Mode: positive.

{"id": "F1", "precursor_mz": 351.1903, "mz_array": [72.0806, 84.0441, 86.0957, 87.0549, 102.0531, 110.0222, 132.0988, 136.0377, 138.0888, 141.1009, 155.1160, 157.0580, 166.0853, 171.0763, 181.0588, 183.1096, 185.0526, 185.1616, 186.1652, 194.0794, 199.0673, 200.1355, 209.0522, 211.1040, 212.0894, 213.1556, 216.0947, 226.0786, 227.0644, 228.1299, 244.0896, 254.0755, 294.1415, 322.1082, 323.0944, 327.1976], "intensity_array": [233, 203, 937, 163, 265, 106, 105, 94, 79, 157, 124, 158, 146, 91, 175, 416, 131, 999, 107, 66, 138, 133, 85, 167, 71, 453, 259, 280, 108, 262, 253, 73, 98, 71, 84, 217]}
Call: By mass alone: 87.0549 C3H7N2O+, 86.0957 C5H12N+, 84.0441 C4H6NO+, 72.0806 C4H10N+. Often a marker: 86.0957 (leucine or isoleucine immonium), 84.0441 (glutamate or glutamine fragment); isomers are possible. Observed at 3.5 min.

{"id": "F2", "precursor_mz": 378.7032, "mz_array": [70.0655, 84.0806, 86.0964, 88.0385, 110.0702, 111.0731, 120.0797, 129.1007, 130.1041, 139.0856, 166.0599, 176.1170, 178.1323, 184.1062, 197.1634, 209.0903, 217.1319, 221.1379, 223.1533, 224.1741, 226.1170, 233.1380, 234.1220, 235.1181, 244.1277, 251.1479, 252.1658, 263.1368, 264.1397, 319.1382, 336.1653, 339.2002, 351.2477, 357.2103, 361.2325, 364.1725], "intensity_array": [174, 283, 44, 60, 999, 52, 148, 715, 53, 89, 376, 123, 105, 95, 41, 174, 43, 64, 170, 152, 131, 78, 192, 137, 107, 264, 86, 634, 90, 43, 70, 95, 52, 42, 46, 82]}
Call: By mass alone: 120.0797 C8H10N+, 110.0702 C5H8N3+, 88.0385 C3H6NO2+, 84.0806 C5H10N+, 70.0655 C4H8N+. Often a marker: 110.0702 (histidine immonium), 84.0806 (lysine or pipecolate immonium), 70.0655 (proline immonium); isomers are possible. Observed at 3.2 min.

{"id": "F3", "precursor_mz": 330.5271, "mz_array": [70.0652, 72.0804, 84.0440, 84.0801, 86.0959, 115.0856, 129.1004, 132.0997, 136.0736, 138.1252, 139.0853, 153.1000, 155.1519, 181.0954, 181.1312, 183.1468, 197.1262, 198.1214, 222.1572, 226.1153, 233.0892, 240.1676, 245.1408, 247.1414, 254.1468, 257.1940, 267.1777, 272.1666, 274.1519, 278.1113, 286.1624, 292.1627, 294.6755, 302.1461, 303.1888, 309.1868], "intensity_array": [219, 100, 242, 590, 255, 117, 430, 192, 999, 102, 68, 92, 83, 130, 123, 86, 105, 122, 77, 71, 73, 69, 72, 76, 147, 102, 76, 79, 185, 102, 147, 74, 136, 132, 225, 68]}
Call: By mass alone: 115.0856 C5H11N2O+, 86.0959 C5H12N+, 84.0801 C5H10N+, 84.0440 C4H6NO+, 72.0804 C4H10N+, 70.0652 C4H8N+. Often a marker: 86.0959 (leucine or isoleucine immonium), 84.0801 (lysine or pipecolate immonium), 84.0440 (glutamate or glutamine fragment); isomers are possible. Observed at 3.4 min.

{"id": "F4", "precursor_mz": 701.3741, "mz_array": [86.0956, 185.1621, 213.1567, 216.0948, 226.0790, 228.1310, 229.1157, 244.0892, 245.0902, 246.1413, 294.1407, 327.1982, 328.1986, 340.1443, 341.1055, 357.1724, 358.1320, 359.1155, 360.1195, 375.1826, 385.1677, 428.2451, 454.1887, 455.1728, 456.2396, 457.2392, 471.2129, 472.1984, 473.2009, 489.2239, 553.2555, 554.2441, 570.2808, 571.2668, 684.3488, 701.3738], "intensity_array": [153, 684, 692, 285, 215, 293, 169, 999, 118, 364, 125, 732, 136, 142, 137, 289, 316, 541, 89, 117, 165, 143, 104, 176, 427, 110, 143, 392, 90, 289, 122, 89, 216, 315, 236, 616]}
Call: Precursor loses NH3 to 684.3488. By mass alone: 86.0956 C5H12N+. Often a marker: 86.0956 (leucine or isoleucine immonium); isomers are possible. Observed at 3.5 min.

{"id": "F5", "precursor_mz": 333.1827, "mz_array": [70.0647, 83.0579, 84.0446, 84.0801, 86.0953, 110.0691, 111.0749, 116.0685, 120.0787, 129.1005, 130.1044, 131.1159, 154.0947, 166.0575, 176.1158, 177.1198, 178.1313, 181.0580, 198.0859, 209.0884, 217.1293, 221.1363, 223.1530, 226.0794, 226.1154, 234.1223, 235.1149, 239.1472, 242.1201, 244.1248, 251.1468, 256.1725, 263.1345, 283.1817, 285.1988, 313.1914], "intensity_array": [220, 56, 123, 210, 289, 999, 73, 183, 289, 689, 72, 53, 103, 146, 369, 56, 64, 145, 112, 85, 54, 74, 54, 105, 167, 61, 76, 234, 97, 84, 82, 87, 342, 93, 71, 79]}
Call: By mass alone: 86.0953 C5H12N+, 84.0801 C5H10N+, 84.0446 C4H6NO+, 70.0647 C4H8N+. Often a marker: 86.0953 (leucine or isoleucine immonium), 84.0801 (lysine or pipecolate immonium), 70.0647 (proline immonium); isomers are possible. Observed at 3.5 min.

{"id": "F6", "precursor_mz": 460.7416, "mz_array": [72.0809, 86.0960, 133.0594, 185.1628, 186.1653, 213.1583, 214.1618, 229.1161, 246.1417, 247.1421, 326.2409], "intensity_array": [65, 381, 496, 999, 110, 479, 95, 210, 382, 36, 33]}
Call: By mass alone: 86.0960 C5H12N+, 72.0809 C4H10N+. Often a marker: 86.0960 (leucine or isoleucine immonium); isomers are possible. Observed at 3.3 min.

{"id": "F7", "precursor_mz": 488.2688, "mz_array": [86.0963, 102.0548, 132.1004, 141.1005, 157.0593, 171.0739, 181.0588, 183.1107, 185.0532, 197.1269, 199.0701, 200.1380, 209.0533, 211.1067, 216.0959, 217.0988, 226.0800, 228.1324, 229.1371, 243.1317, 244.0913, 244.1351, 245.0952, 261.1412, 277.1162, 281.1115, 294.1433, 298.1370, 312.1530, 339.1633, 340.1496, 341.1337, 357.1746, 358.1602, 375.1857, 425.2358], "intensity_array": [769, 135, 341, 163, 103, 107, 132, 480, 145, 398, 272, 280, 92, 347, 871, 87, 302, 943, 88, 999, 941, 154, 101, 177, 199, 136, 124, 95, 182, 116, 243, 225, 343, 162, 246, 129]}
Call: Ion C21H38N5O8+, likely [M+H]+ of C21H37N5O8; structure open. Observed at 3.2 min.
Peak assignments: 86.0963 C5H12N+; 102.0548 C4H8NO2+; 171.0739 C5H9N5O2+•; 181.0588 C6H7N5O2+•; 183.1107 C7H13N5O+•; 197.1269 C10H17N2O2+; 199.0701 C8H11N2O4+; 200.1380 C9H18N3O2+; 211.1067 C10H15N2O3+; 228.1324 C10H18N3O3+; 243.1317 C9H17N5O3+•; 244.0913 C9H14N3O5+; 281.1115 C13H17N2O5+; 294.1433 C14H20N3O4+; 312.1530 C14H22N3O5+; 340.1496 C15H22N3O6+; 341.1337 C15H21N2O7+; 357.1746 C15H25N4O6+; 358.1602 C15H24N3O7+; 375.1857 C15H27N4O7+; 425.2358 C20H33N4O6+

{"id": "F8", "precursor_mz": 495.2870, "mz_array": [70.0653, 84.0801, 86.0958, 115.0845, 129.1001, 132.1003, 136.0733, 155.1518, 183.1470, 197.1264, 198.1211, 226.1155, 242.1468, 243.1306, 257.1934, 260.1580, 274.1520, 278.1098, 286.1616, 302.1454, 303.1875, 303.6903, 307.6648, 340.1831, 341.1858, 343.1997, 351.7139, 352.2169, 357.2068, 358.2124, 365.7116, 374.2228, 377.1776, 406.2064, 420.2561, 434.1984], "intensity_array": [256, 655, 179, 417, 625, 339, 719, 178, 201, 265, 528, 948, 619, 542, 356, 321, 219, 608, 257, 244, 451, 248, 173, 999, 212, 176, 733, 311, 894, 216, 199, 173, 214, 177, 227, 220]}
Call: Precursor loses C2H5NO2 to 420.2561. By mass alone: 86.0958 C5H12N+, 84.0801 C5H10N+, 70.0653 C4H8N+. Often a marker: 86.0958 (leucine or isoleucine immonium), 84.0801 (lysine or pipecolate immonium), 70.0653 (proline immonium); isomers are possible. Observed at 3.4 min.

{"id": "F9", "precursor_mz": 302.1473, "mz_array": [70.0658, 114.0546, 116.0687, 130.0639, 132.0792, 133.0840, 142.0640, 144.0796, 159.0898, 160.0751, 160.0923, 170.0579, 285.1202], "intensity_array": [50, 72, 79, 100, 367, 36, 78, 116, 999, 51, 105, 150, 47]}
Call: By mass alone: 144.0796 C10H10N+, 142.0640 C10H8N+, 130.0639 C9H8N+, 114.0546 C5H8NO2+. Observed at 3.3 min.

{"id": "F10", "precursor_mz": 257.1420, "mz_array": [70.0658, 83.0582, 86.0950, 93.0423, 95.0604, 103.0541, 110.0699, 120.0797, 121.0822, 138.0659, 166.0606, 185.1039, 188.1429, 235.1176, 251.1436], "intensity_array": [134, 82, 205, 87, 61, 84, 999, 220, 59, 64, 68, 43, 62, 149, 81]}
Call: By mass alone: 120.0797 C8H10N+, 95.0604 C5H7N2+, 70.0658 C4H8N+. Often a marker: 120.0797 (phenylalanine immonium); isomers are possible. Observed at 3.3 min.

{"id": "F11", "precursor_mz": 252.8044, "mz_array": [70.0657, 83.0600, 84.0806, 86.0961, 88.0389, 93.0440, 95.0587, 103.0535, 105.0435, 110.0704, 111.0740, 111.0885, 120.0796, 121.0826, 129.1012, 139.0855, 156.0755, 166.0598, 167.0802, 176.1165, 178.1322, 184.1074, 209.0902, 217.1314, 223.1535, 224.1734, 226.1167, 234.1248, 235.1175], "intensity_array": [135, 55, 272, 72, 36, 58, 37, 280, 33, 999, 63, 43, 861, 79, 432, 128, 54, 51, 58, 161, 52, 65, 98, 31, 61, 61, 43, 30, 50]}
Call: No annotation. Observed at 3.2 min.

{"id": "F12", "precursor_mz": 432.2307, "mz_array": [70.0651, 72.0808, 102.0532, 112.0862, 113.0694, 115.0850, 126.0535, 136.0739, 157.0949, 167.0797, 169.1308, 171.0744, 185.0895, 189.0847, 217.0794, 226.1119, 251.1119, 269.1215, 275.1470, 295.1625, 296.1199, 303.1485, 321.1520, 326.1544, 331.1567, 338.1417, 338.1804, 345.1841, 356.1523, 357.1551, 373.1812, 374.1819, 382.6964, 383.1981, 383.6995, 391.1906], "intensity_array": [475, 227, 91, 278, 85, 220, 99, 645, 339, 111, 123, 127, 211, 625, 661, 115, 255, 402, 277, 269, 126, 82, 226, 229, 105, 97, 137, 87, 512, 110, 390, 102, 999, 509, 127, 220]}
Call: By mass alone: 112.0862 C5H10N3+, 72.0808 C4H10N+, 70.0651 C4H8N+. Often a marker: 70.0651 (proline immonium); isomers are possible. Observed at 3.4 min.

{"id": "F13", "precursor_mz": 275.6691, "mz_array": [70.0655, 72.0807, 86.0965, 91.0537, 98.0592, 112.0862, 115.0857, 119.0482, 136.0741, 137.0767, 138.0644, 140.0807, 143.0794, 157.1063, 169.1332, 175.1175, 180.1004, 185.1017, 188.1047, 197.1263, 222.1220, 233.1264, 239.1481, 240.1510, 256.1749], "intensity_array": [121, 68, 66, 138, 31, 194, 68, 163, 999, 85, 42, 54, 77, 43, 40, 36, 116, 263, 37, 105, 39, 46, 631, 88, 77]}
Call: By mass alone: 72.0807 C4H10N+, 70.0655 C4H8N+. Observed at 3.2 min.

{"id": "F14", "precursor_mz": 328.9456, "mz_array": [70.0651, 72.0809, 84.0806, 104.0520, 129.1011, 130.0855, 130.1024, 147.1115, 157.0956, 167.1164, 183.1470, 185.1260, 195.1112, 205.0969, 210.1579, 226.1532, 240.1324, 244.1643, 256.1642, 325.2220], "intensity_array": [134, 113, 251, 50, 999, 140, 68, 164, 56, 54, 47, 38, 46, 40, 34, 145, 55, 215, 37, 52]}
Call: By mass alone: 84.0806 C5H10N+, 72.0809 C4H10N+, 70.0651 C4H8N+. Often a marker: 84.0806 (lysine or pipecolate immonium); isomers are possible. Observed at 3.2 min.

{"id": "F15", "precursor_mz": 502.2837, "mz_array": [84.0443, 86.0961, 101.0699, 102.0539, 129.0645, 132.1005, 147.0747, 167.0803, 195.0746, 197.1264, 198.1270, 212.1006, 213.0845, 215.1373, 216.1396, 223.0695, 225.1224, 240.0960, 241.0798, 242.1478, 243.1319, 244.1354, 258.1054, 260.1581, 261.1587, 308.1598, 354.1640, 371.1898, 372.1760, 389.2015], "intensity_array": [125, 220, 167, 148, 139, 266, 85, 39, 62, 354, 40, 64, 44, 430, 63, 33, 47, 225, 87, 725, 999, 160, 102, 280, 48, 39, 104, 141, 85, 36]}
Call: Composition C22H40N5O8+; not identified further. This scan alone may not settle the call. Observed at 3.3 min.
Peak assignments: 84.0443 C4H6NO+; 86.0961 C5H12N+; 101.0699 C4H9N2O+; 102.0539 C4H8NO2+; 197.1264 C8H15N5O+•; 225.1224 C11H17N2O3+; 240.0960 C10H14N3O4+; 242.1478 C11H20N3O3+; 354.1640 C16H24N3O6+; 371.1898 C16H27N4O6+; 372.1760 C16H26N3O7+

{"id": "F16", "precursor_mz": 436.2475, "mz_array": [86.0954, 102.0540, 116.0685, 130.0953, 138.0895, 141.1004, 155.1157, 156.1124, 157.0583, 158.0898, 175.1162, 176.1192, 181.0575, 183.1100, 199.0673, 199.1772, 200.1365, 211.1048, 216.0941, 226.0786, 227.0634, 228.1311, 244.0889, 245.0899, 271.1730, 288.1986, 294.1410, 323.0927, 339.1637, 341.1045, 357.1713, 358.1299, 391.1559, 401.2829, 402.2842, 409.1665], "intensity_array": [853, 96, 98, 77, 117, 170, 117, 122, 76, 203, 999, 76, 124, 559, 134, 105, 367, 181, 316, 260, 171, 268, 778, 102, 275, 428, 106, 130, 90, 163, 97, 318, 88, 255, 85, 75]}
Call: By mass alone: 156.1124 C7H14N3O+, 102.0540 C4H8NO2+, 86.0954 C5H12N+. Often a marker: 86.0954 (leucine or isoleucine immonium); isomers are possible. Observed at 3.5 min.

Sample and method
Source given for the study: food metagenome
MS platform: maXis
Sample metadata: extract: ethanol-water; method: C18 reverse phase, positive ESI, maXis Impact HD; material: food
Project: GFOP - Food - Plate1-26;28
Repository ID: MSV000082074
